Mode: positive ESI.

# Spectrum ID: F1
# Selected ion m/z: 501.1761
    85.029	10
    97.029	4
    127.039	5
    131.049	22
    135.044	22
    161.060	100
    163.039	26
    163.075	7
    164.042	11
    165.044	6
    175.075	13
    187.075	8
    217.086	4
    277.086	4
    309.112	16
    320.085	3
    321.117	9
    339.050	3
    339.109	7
Best ion formula, uncertain: C26H29O10+. It comes off at 4.8 min.
Peak assignments: 309.112 C19H17O4+ (C7H12O6 lost) | 187.075 C12H11O2+ | 175.075 C11H11O2+ | 163.075 C10H11O2+ | 161.060 C10H9O2+ | 135.044 C8H7O2+ | 131.049 C9H7O+ | 127.039 C6H7O3+ | 85.029 C4H5O2+

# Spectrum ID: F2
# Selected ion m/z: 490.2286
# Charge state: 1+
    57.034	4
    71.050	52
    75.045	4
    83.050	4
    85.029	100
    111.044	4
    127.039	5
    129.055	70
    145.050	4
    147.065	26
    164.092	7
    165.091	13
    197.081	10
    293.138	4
Tentatively Eugenol rutinoside, C=CCc1ccc(OC2OC(COC3OC(C)C(O)C(O)C3O)C(O)C(O)C2O)c(OC)c1 or a related isomer (C22H32O11, [M+NH4]+). It comes off at 4.8 min.
Candidates for C22H32O11 [M+NH4]+, with the chance of each: Eugenol rutinoside, C=CCc1ccc(OC2OC(COC3OC(C)C(O)C(O)C3O)C(O)C(O)C2O)c(OC)c1, p=35% | not listed, p=65%
Peak assignments: 197.081 C10H13O4+ | 165.091 C10H13O2+ | 164.092 C6H14NO4+ | 147.065 C6H11O4+ | 145.050 C6H9O4+ | 129.055 C6H9O3+ | 127.039 C6H7O3+ | 85.029 C4H5O2+ | 83.050 C5H7O+ | 71.050 C4H7O+ | 57.034 C3H5O+

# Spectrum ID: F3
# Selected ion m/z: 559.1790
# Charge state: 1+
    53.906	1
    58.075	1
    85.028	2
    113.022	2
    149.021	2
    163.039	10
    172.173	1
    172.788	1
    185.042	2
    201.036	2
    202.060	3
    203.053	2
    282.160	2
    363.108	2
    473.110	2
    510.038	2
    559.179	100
Best ion formula, uncertain: C26H32NaO12+. It comes off at 4.8 min.
Candidates for C26H32O12 [M+Na]+, with the chance of each: COc1cc(CCCO)cc(OC)c1OC1OC(COC(=O)C=Cc2ccc(O)c(O)c2)C(O)C(O)C1O, p=24% | 1-Hydroxypinoresinol 1-O-glucoside, COc1cc(C2OCC3(OC4OC(CO)C(O)C(O)C4O)C(c4ccc(O)c(OC)c4)OCC23)ccc1O, p=10% | O=C(OCC1OC(OC2(CO)OC(CO)C(O)C2O)C(O)C(O)C1O)C(c1ccccc1)c1ccccc1, p=5% | 8-Hydroxypinoresinol 4'-glucoside, COc1cc(C2OCC3C(c4ccc(OC5OC(CO)C(O)C(O)C5O)c(OC)c4)OCC23O)ccc1O, p=4% | not listed, p=57%
Peak assignments: 559.179 C26H32NaO12+ (precursor) | 363.108 C18H19O8+ (C8H13NaO4 lost) | 282.160 C17H23NaO2+• | 203.053 C6H12NaO6+ | 202.060 C10H11NaO3+• | 201.036 C6H10NaO6+ | 185.042 C6H10NaO5+ | 149.021 C6H6NaO3+ | 113.022 C3H6NaO3+ | 85.028 C4H5O2+

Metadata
Sample origin: Euthamia graminifolia
Instrument: Orbitrap Fusion
Material: leaf
Setting: botanical garden, adult live plants
Project: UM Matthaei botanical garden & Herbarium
Keywords: Plant peptides
Accession: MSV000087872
